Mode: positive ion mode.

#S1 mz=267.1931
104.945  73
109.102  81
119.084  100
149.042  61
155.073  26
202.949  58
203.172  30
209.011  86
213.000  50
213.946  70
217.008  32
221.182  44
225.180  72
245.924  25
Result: No confident match or formula. Observed at 900 s.

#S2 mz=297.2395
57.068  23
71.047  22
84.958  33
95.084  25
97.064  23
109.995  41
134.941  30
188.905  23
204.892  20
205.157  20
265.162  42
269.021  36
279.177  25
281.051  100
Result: Unknown. Observed at 899 s.

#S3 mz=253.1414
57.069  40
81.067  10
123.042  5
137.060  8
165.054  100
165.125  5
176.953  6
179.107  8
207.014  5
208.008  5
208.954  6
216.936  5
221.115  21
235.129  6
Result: Ion formula probably C12H22NaO4+. Confidence 0.59. Observed at 903 s.
Peak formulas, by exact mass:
  235.129: C12H20NaO3+
  221.115: C11H18NaO3+
  179.107: C11H15O2+
  165.125: C9H18NaO+
  165.054: C7H10NaO3+
  137.060: C8H9O2+
  123.042: C5H8NaO2+
  57.069: C4H9+

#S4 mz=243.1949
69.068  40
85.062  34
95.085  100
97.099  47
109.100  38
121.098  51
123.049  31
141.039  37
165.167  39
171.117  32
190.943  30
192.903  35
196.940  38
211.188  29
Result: Ion formula probably C14H27O3+. Another ion of the same compound would help confirm this. Much of the strong signal is not assigned to this ion. Observed at 895 s.

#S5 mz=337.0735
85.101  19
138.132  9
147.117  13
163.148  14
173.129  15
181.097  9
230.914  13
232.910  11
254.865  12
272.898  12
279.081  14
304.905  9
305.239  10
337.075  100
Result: Unknown. Observed at 901 s.

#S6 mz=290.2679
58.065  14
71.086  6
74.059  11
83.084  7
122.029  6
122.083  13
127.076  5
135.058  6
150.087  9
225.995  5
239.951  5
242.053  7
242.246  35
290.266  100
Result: Ion formula probably C16H36NO3+. A better scan would help confirm this. Confidence 0.65. Observed at 895 s.
Candidates, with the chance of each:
  16-hydroxypalmitic acid, O=C(O)CCCCCCCCCCCCCCCO as [M+NH4]+ 0.08
  hydroxyhexadecanoate, CCCCCCCCCCCCCCC(O)C(=O)O as [M+NH4]+ 0.03
  N,N-bis(2-hydroxyethyl)dodecan-1-amine oxide, CCCCCCCCCCCC[N+]([O-])(CCO)CCO as [M+H]+ 0.03
  none of these 0.86
Peak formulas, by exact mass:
  290.266: C16H36NO3+ precursor
  242.246: C15H32NO+
  127.076: C7H11O2+
  122.083: C4H12NO3+
  83.084: C6H11+
  74.059: C3H8NO+
  71.086: C5H11+
  58.065: C3H8N+

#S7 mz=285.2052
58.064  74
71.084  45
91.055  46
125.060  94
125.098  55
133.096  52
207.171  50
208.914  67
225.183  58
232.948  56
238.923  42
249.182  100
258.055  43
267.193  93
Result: Precursor loses H2O to 267.193, 2 H2O to 249.182, C2H4O2 to 225.183. Observed at 897 s.

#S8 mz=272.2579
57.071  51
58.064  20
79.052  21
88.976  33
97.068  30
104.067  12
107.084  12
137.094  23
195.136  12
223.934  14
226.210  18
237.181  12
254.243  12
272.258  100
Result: Ion formula probably C16H34NO2+. Much of the strong signal is not assigned to this ion. Observed at 900 s.

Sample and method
Instrument: 6545 Q-TOF LC/MS
Run details: run type: blank
Study: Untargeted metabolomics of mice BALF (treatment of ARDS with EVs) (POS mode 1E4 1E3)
